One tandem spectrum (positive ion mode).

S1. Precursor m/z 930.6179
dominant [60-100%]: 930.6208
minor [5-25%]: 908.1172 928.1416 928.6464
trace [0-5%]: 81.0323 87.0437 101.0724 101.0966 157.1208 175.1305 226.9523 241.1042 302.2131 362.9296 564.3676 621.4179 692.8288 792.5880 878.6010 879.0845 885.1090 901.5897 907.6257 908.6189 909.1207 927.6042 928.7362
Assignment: Fragments with one fitting formula: 101.0966 C6H13O+, 87.0437 C4H7O2+. RT = 9.7 min

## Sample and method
Source: Homo sapiens
MS platform: maXis
Study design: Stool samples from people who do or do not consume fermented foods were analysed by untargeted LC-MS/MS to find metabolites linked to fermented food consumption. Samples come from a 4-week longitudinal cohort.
Material: feces
Study: Danone fermentation study
